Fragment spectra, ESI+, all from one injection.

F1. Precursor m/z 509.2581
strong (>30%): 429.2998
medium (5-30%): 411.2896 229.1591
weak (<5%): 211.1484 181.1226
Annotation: Likely formula C27H40O7S ([M+H]+, ion C27H41O7S+). (p = 0.71). Retention time: 5.9 min.
Ranked candidates for C27H40O7S [M+H]+: C=C1CCC2(OC1)OC1CC3C4CC=C5CC(O)CC(OS(=O)(=O)O)C5(C)C4CCC3(C)C1C2C (in silico) (9%); C=C1CCC2(OC1)OC1CC3C4CC=C5CC(OS(=O)(=O)O)CC(O)C5(C)C4CCC3(C)C1C2C (in silico) (4%); none of these (87%)
Peaks: 429.2998: C27H41O4+ (loss of SO3); 411.2896: C27H39O3+ (loss of H2O4S); 229.1591: C16H21O+

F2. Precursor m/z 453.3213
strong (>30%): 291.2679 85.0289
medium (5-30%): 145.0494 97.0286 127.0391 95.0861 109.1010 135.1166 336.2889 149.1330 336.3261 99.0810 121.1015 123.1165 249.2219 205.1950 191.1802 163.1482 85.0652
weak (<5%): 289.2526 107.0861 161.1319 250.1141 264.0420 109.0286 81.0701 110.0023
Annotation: Tentative composition C26H45O6+. (p = 0.82). Retention time: 5.9 min.
Peaks: 291.2679: C20H35O+ (loss of C6H10O5); 289.2526: C20H33O+ (loss of C6H12O5); 249.2219: C17H29O+; 205.1950: C15H25+; 191.1802: C14H23+; 163.1482: C12H19+; 161.1319: C12H17+; 149.1330: C11H17+; 145.0494: C6H9O4+; 135.1166: C10H15+; 127.0391: C6H7O3+; 123.1165: C9H15+; 121.1015: C9H13+; 109.1010: C8H13+; 109.0286: C6H5O2+; 107.0861: C8H11+; 99.0810: C6H11O+; 97.0286: C5H5O2+; 95.0861: C7H11+; 85.0652: C5H9O+; 85.0289: C4H5O2+

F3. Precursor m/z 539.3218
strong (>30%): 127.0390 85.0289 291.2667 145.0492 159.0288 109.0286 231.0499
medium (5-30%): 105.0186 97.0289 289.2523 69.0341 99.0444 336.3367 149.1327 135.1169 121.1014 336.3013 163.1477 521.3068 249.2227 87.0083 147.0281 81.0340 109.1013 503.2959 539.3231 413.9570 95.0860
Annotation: Likely formula C29H46O9 ([M+H]+, ion C29H47O9+). (p = 0.75). Retention time: 6.0 min.
Peaks: 539.3231: precursor; 289.2523: C20H33O+; 249.2227: C17H29O+; 231.0499: C9H11O7+; 163.1477: C12H19+; 159.0288: C6H7O5+; 149.1327: C11H17+; 147.0281: C5H7O5+; 145.0492: C6H9O4+; 135.1169: C10H15+; 127.0390: C6H7O3+; 121.1014: C9H13+; 109.1013: C8H13+; 109.0286: C6H5O2+; 105.0186: C3H5O4+; 99.0444: C5H7O2+; 97.0289: C5H5O2+; 95.0860: C7H11+; 87.0083: C3H3O3+; 85.0289: C4H5O2+; 81.0340: C5H5O+; 69.0341: C4H5O+

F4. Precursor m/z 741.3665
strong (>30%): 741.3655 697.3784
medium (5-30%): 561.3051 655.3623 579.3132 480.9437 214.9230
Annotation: Tentative composition C35H58NaO15+. (p = 0.80). Retention time: 6.0 min.
Peaks: 741.3655: precursor; 697.3784: C34H58NaO13+ (loss of CO2); 579.3132: C29H48NaO10+ (loss of C6H10O5); 561.3051: C29H46NaO9+ (loss of C6H12O6)

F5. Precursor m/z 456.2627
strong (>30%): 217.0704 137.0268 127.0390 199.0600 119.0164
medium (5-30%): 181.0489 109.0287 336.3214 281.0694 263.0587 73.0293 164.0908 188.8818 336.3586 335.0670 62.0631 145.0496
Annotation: Formula candidates: C20H42NO8S+ 0.31. Fragments with one fitting formula: 109.0287 C6H5O2+, 73.0293 C3H5O2+. Retention time: 6.0 min.

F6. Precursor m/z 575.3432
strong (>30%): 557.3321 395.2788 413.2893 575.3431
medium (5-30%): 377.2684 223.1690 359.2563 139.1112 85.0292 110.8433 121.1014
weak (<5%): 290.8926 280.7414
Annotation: Likely formula C29H50O11 ([M+H]+, ion C29H51O11+). A better scan would help confirm this. (p = 0.79). Retention time: 6.0 min.
Peaks: 575.3431: precursor; 557.3321: C29H49O10+ (loss of H2O); 413.2893: C23H41O6+ (loss of C6H10O5); 395.2788: C23H39O5+ (loss of C6H12O6); 377.2684: C23H37O4+ (loss of C6H14O7); 223.1690: C14H23O2+; 139.1112: C9H15O+; 121.1014: C9H13+; 85.0292: C4H5O2+

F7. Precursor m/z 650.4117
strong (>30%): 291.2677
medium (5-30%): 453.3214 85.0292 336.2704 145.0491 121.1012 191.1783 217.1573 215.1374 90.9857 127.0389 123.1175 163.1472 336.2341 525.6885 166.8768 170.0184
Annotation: Likely formula C32H56O12 ([M+NH4]+, ion C32H60NO12+). Likely class: Prenol lipids. (p = 0.74). Retention time: 6.0 min.
Ranked candidates for C32H56O12 [M+NH4]+: C=C1CCC2C(C)(COC3OC(CO)C(O)C(O)C3O)CCCC2(C)C1CCC(C)CCOC1OC(CO)C(O)C(O)C1O (14%); C=C1CC(OC2OC(CO)C(O)C(O)C2O)C2C(C)(C)CCCC2(C)C1CCC(C)CCOC1OC(CO)C(O)C(O)C1O (5%); none of these (81%)
Peaks: 453.3214: C26H45O6+ (loss of C6H15NO6); 336.2704: C24H34N+; 336.2341: C23H30NO+; 291.2677: C20H35O+; 145.0491: C6H9O4+; 127.0389: C6H7O3+; 123.1175: C9H15+; 121.1012: C9H13+; 85.0292: C4H5O2+

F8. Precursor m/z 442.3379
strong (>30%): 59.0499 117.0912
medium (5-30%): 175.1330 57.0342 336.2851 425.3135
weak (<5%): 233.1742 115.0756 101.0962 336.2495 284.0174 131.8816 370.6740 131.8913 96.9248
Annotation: [M+NH4]+ of C21H44O8, probably PPG (7), CC(O)COC(C)COC(C)COC(C)COC(C)COC(C)COC(C)CO. Likely class: Organooxygen compounds. (p = 0.85). Retention time: 6.1 min.
Ranked candidates for C21H44O8 [M+NH4]+: PPG (7), CC(O)COC(C)COC(C)COC(C)COC(C)COC(C)COC(C)CO (85%); CC(O)COCC(C)OCC(C)OCC(C)OCC(C)OCC(C)OCC(C)O (3%); none of these (12%)
Peaks: 425.3135: C21H45O8+ (loss of NH3); 233.1742: C12H25O4+; 175.1330: C9H19O3+; 117.0912: C6H13O2+; 115.0756: C6H11O2+; 59.0499: C3H7O+; 57.0342: C3H5O+

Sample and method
Organism: Aeonium
Instrument: Orbitrap Fusion
Material: leaf
Setting: botanical garden, adult live plants
Project: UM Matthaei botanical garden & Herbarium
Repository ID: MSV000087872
